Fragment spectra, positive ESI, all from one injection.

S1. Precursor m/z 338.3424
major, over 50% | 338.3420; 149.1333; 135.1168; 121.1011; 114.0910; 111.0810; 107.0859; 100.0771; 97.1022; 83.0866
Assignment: Fragments: 135.1168 C10H15+, 97.1022 C7H13+, 83.0866 C6H11+. C22H44NO+; most likely C22H43NO as [M+H]+. No structure assigned. Likely class: Fatty Acyls. (p = 0.97). RT 9.7 min.

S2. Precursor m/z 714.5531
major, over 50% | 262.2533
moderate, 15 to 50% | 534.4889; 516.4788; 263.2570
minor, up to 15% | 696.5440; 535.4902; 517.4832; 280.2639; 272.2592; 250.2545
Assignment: Losses from the precursor: C6H12O6 to 534.4889. A weak lead: HexCer 34:2;O3, C40H75NO9, [M+H]+. (p = 0.53). RT 9.9 min.

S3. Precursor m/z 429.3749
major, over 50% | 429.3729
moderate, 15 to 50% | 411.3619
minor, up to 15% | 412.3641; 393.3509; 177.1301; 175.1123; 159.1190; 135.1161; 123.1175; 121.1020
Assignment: Ion formula probably C29H49O2+. A better scan would help confirm this. (p = 0.88). RT 9.9 min.

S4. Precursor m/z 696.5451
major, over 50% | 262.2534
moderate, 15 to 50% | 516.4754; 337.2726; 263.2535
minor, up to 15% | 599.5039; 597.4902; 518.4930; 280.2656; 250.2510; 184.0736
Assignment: A weak lead: HexCer 34:3;O2, C40H73NO8, [M+H]+. (p = 0.64). RT 10.0 min.

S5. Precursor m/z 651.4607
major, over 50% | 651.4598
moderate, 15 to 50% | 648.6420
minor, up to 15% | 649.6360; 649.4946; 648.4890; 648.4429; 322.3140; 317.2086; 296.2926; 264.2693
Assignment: Ion formula probably C39H64NaO6+. A better scan would help confirm this. RT 10.2 min.

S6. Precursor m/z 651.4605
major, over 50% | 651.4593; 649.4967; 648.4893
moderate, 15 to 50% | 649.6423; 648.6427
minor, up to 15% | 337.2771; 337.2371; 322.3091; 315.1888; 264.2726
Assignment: Ion formula probably C39H64NaO6+. A better scan would help confirm this. Much of the strong signal is not assigned to this ion. RT 10.3 min.

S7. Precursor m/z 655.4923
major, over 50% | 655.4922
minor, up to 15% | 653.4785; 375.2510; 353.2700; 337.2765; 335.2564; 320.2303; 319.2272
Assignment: Ion formula probably C39H68NaO6+. RT 10.4 min.

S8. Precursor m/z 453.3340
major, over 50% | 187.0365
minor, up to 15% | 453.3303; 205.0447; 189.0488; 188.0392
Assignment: Ion formula probably C28H46NaO3+. (p = 0.58). RT 10.5 min.
Chance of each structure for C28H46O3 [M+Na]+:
- Cc1c(O)cc2c(c1C=O)OC(C)(CCCC(C)CCCC(C)CCCC(C)C)CC2 (0.11)
- Cc1cc(O)c(C=O)c2c1OC(C)(CCCC(C)CCCC(C)CCCC(C)C)CC2 (0.10)
- CC(=O)c1c(O)ccc2c1OC(C)(CCCC(C)CCCC(C)CCCC(C)C)CC2 (0.06)
- CC(=O)c1cc2c(cc1O)OC(C)(CCCC(C)CCCC(C)CCCC(C)C)CC2 (0.04)
- none of these (0.69)

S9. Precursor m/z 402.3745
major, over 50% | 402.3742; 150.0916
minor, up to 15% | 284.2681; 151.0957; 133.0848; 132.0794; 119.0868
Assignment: Ion formula probably C27H48NO+. A better scan would help confirm this. (p = 0.62). RT 10.5 min.
Chance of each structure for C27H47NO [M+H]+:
- CCCCCCCCCCCCCCCCCC(=O)N(C)CCc1ccccc1 (in silico) (0.12)
- none of these (0.88)

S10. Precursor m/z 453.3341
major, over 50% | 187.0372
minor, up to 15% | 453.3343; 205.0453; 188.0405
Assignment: Ion formula probably C28H46NaO3+. (p = 0.58). RT 10.6 min.
Chance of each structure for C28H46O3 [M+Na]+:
- Cc1c(O)cc2c(c1C=O)OC(C)(CCCC(C)CCCC(C)CCCC(C)C)CC2 (0.11)
- Cc1cc(O)c(C=O)c2c1OC(C)(CCCC(C)CCCC(C)CCCC(C)C)CC2 (0.10)
- CC(=O)c1c(O)ccc2c1OC(C)(CCCC(C)CCCC(C)CCCC(C)C)CC2 (0.06)
- CC(=O)c1cc2c(cc1O)OC(C)(CCCC(C)CCCC(C)CCCC(C)C)CC2 (0.04)
- none of these (0.69)

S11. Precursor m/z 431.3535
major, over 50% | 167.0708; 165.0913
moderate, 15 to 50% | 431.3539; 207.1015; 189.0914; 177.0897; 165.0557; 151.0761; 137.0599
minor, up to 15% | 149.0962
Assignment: Ion formula probably C28H47O3+. (p = 0.72). RT 10.6 min.
Chance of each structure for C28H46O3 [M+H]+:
- CC1=C(C)C2=C(CCC(C)(CCCC(C)CCCC(C)CCCC(C)C)O2)C(=O)C1=O (0.11)
- CC(=CCC1=C(O)C(C)=C(C)C(=O)C1=O)CCCC(C)CCCC(C)CCCC(C)C (0.06)
- Cc1c(O)cc2c(c1C)OC(C)(CCCC(C)CCCC(C)CCCC(C)C)CC2=O (0.05)
- Cc1c(O)cc2c(c1C=O)OC(C)(CCCC(C)CCCC(C)CCCC(C)C)CC2 (0.03)
- none of these (0.75)

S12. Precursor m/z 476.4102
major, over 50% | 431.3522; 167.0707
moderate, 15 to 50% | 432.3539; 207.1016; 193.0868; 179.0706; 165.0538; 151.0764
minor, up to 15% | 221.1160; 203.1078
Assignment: Losses from the precursor: C2H7N to 431.3522. Candidate ion formulas, none certain: C30H54NO3+, score 0.71. Top candidate: [M+H]+ of C30H53NO3. Under C30H54NO3+: assigned ions: 431.3522 C28H47O3+, 167.0707 C9H11O3+. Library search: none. RT 10.6 min.

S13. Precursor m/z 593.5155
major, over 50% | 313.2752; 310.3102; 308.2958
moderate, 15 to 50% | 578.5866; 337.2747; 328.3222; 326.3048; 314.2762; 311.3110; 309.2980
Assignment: Main product ions: 337.2747 C21H37O3+, 313.2752 C19H37O3+. The ion is C37H69O5+. Much of the strong signal is not assigned to this ion. RT 10.6 min.

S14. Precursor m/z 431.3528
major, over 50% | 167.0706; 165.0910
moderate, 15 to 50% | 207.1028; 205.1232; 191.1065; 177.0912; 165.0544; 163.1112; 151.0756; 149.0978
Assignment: Ion formula probably C28H47O3+. A better scan would help confirm this. (p = 0.70). RT 10.6 min.
Chance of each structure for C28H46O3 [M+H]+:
- CC1=C(C)C2=C(CCC(C)(CCCC(C)CCCC(C)CCCC(C)C)O2)C(=O)C1=O (0.07)
- CC(=CCC1=C(O)C(C)=C(C)C(=O)C1=O)CCCC(C)CCCC(C)CCCC(C)C (0.04)
- Cc1c(O)cc2c(c1C)OC(C)(CCCC(C)CCCC(C)CCCC(C)C)CC2=O (0.03)
- none of these (0.86)

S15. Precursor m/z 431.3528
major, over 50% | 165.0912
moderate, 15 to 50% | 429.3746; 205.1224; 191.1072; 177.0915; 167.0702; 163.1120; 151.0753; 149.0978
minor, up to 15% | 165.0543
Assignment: Ion formula probably C28H47O3+. A better scan would help confirm this. (p = 0.70). RT 10.7 min.
Chance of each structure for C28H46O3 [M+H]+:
- CC1=C(C)C2=C(CCC(C)(CCCC(C)CCCC(C)CCCC(C)C)O2)C(=O)C1=O (0.07)
- CC(=CCC1=C(O)C(C)=C(C)C(=O)C1=O)CCCC(C)CCCC(C)CCCC(C)C (0.04)
- Cc1c(O)cc2c(c1C)OC(C)(CCCC(C)CCCC(C)CCCC(C)C)CC2=O (0.03)
- none of these (0.86)

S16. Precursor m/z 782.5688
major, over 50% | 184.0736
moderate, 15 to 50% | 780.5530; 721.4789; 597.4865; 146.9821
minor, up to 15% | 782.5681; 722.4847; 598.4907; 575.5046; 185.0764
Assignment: Ion formula probably C44H81NO8P+. Likely class: Glycerophospholipids. (p = 0.70). RT 10.8 min.

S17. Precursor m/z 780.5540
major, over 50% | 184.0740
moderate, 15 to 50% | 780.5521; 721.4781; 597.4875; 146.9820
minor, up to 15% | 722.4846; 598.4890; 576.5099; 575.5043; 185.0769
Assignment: Ion formula probably C42H80NNaO8P+. Likely class: Glycerophospholipids. (p = 0.62). RT 10.8 min.

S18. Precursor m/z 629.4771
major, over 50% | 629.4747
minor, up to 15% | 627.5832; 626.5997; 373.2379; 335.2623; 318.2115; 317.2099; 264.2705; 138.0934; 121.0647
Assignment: Ion formula probably C37H66NaO6+. A better scan would help confirm this. RT 10.8 min.

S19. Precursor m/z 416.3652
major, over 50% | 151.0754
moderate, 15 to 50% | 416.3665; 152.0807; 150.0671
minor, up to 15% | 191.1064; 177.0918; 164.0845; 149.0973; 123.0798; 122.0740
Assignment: Candidate ion formulas, none certain: C24H51NO2P+, score 0.16. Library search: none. RT 10.9 min.

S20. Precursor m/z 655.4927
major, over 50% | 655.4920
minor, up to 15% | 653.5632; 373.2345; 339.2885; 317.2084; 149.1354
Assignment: Ion formula probably C39H68NaO6+. RT 10.9 min.

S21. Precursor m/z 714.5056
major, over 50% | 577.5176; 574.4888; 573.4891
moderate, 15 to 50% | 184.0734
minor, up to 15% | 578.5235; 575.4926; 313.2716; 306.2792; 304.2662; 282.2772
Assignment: Losses from the precursor: C2H8NO4P to 573.4891. Ion formula probably C39H73NO8P+. A better scan would help confirm this. (p = 0.82). RT 11.0 min.

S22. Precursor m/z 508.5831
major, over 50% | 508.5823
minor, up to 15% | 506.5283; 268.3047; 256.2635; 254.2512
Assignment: Ion formula probably C35H74N+. A better scan would help confirm this. RT 11.1 min.

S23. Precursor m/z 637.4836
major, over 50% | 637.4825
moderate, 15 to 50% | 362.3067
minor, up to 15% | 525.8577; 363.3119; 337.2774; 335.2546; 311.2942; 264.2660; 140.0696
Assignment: Ion formula probably C39H66NaO5+. A better scan would help confirm this. RT 11.2 min.

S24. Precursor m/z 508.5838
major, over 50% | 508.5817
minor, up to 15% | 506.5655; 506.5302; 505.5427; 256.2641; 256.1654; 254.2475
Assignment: Ion formula probably C35H74N+. A better scan would help confirm this. RT 11.2 min.

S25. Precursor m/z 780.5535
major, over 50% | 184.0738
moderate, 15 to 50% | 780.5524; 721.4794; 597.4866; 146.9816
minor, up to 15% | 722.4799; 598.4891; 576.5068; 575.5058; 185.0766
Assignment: Losses from the precursor: C3H9N to 721.4794. Main product ions: 721.4794 C39H71NaO8P+, 575.5058 C37H67O4+, 146.9816 C2H5NaO4P+. Ion formula probably C42H80NNaO8P+. Likely class: Glycerophospholipids. (p = 0.62). RT 11.4 min.

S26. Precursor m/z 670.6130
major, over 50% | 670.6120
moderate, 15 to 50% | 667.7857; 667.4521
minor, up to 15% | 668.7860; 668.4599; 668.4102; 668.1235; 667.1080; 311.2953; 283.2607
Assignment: The ion is C42H81NNaO3+. Another ion of the same compound would help confirm this. RT 11.7 min.

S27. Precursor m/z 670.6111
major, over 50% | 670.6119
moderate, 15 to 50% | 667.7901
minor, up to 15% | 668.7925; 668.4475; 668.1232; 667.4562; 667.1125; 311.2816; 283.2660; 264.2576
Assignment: The ion is C42H81NNaO3+. Another ion of the same compound would help confirm this. RT 11.7 min.

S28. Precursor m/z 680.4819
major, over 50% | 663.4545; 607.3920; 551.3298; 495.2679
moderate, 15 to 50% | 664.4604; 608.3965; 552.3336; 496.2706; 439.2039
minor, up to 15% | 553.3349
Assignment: Losses from the precursor: NH3 to 663.4545. Likely Tris(2,4-di-tert-butylphenyl)phosphate, CC(C)(C)c1ccc(OP(=O)(Oc2ccc(C(C)(C)C)cc2C(C)(C)C)Oc2ccc(C(C)(C)C)cc2C(C)(C)C)c(C(C)(C)C)c1 (C42H63O4P, [M+NH4]+). Likely class: Organic phosphoric acids and derivatives. (p = 0.80). RT 11.8 min.
Chance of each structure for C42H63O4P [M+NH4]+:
- Tris(2,4-di-tert-butylphenyl)phosphate, CC(C)(C)c1ccc(OP(=O)(Oc2ccc(C(C)(C)C)cc2C(C)(C)C)Oc2ccc(C(C)(C)C)cc2C(C)(C)C)c(C(C)(C)C)c1 (0.80)
- none of these (0.20)

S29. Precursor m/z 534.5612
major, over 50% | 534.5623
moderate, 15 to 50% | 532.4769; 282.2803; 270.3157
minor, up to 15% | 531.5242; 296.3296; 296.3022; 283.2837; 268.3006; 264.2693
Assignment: Ion formula probably C36H72NO+. (p = 0.62). RT 11.9 min.
Chance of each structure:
- N-octadecyloctadec-9-enamide, CCCCCCCCC=CCCCCCCCC(=O)NCCCCCCCCCCCCCCCCCC as [M+H]+ (0.37)
- 12-hydroxy-N-octadecyloctadecanamide, CCCCCCCCCCCCCCCCCCNC(=O)CCCCCCCCCCC(O)CCCCCC as [M+H-H2O]+ (0.12)
- 16-methyl-N-[(Z)-octadec-9-enyl]heptadecanamide, CCCCCCCCC=CCCCCCCCCNC(=O)CCCCCCCCCCCCCCC(C)C as [M+H]+ (0.04)
- none of these (0.47)

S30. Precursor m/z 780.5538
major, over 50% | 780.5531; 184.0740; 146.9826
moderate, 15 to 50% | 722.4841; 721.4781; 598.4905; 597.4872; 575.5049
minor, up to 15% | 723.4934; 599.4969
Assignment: Ion formula probably C42H80NNaO8P+. Likely class: Glycerophospholipids. (p = 0.62). RT 11.9 min.

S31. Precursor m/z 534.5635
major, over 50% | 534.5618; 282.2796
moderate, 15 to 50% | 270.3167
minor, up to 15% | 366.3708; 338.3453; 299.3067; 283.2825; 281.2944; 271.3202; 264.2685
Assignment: Candidate ion formulas, none certain: C36H72NO+, score 0.47. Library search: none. RT 11.9 min.

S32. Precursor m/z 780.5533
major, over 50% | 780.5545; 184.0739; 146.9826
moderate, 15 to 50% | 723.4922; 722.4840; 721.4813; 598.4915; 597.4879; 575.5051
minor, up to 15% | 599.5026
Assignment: Losses from the precursor: C3H9N to 721.4813. Ion formula probably C42H80NNaO8P+. Likely class: Glycerophospholipids. (p = 0.62). RT 12.4 min.

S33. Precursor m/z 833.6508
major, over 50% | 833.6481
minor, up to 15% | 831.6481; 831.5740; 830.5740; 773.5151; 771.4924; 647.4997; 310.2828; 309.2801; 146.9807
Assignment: C47H91N2NaO6P+; most likely C47H91N2O6P as [M+Na]+. No structure assigned. RT 12.9 min.

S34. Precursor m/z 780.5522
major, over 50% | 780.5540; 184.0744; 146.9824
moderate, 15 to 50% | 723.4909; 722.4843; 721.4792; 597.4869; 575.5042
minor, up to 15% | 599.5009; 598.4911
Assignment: Losses from the precursor: C3H9N to 721.4792. Ion formula probably C42H80NNaO8P+. Likely class: Glycerophospholipids. (p = 0.62). RT 12.9 min.

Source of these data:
Source given for the study: food metagenome
Acquired on: maXis
Method: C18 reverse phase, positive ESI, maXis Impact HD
Extract: ethanol-water
Material: food
Dataset: GFOP - Food - Plate1-26;28
MassIVE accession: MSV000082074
